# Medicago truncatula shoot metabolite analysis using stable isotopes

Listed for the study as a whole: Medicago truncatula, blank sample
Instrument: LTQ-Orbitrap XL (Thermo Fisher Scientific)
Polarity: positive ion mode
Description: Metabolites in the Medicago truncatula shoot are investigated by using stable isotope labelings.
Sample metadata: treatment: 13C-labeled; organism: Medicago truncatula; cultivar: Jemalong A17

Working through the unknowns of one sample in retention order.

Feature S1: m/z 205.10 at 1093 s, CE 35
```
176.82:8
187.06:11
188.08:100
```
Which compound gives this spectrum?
Best ion formula, uncertain: C11H13N2O2+. This spectrum alone may not be enough to confirm it.

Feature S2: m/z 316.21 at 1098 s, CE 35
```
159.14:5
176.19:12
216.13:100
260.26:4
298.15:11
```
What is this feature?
Best ion formula, uncertain: C16H30NO5+. This spectrum alone may not be enough to confirm it.

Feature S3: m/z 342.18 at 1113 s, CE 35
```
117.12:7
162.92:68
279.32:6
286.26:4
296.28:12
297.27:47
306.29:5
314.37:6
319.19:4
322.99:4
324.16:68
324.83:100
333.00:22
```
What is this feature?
Best ion formula, uncertain: C13H28NO9+. This spectrum alone may not be enough to confirm it.

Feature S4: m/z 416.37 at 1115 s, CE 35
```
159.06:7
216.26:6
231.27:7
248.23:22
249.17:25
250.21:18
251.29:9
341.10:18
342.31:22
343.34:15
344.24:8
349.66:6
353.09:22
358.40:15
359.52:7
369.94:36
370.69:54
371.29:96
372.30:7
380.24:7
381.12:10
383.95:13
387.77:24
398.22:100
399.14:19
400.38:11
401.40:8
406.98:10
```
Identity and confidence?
Best ion formula, uncertain: C24H50NO4+. This spectrum alone may not be enough to confirm it.

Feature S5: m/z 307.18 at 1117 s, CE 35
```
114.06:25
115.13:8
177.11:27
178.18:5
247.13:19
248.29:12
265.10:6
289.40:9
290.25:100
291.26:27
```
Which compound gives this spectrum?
Best ion formula, uncertain: C15H23N4O3+. This spectrum alone may not be enough to confirm it.

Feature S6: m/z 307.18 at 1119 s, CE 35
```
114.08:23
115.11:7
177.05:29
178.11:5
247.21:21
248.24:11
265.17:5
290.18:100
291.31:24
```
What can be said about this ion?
Best ion formula, uncertain: C15H23N4O3+. This spectrum alone may not be enough to confirm it.

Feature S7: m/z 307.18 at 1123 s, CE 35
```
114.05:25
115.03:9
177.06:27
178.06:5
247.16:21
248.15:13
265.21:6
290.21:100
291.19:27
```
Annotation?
Best ion formula, uncertain: C15H23N4O3+. This spectrum alone may not be enough to confirm it.

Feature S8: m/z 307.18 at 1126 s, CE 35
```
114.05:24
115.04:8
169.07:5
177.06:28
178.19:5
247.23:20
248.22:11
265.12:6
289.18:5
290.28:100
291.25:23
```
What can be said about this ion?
Best ion formula, uncertain: C15H23N4O3+. This spectrum alone may not be enough to confirm it.

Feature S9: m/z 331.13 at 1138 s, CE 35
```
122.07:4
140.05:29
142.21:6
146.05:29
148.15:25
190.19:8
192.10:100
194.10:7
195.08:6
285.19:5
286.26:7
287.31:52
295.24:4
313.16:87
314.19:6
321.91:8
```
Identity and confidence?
Best ion formula, uncertain: C17H19N2O5+. This spectrum alone may not be enough to confirm it.

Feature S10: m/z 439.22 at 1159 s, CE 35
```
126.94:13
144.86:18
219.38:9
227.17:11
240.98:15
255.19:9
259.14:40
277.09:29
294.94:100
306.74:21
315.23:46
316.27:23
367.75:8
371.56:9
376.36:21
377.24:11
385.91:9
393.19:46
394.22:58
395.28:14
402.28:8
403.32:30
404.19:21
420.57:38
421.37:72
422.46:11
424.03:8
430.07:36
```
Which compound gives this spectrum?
Best ion formula, uncertain: C20H31N4O7+. This spectrum alone may not be enough to confirm it.

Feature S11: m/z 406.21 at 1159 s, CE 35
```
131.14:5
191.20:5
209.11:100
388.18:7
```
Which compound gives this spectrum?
Best ion formula, uncertain: C18H32NO9+. This spectrum alone may not be enough to confirm it.

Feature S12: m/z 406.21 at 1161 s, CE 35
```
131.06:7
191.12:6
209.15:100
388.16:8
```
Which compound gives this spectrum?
Best ion formula, uncertain: C18H32NO9+. This spectrum alone may not be enough to confirm it.

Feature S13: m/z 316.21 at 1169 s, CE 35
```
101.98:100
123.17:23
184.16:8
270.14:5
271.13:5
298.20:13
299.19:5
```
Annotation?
Best ion formula, uncertain: C16H30NO5+. This spectrum alone may not be enough to confirm it.

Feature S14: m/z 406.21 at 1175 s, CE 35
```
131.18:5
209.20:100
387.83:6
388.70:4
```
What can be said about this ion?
Best ion formula, uncertain: C18H32NO9+. This spectrum alone may not be enough to confirm it.

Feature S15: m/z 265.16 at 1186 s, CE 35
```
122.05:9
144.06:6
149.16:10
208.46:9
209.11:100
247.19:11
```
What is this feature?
Best ion formula, uncertain: C19H21O+. This spectrum alone may not be enough to confirm it.

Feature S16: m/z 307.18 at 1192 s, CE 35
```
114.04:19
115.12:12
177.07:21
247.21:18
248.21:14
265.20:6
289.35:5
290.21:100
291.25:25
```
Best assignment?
Best ion formula, uncertain: C15H23N4O3+. This spectrum alone may not be enough to confirm it.

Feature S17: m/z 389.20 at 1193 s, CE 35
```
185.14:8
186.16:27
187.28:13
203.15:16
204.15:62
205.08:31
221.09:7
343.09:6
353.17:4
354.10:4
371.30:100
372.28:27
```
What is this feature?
Best ion formula, uncertain: C22H29O6+. This spectrum alone may not be enough to confirm it.

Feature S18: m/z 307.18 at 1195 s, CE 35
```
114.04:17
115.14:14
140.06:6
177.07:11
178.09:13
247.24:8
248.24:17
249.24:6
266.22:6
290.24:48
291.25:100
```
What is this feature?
Best ion formula, uncertain: C15H23N4O3+. This spectrum alone may not be enough to confirm it.

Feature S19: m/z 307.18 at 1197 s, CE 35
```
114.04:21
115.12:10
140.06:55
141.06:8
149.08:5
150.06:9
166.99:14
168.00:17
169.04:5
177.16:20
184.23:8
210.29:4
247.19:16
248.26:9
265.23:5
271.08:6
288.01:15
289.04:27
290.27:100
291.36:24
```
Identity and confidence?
Best ion formula, uncertain: C15H23N4O3+. This spectrum alone may not be enough to confirm it.
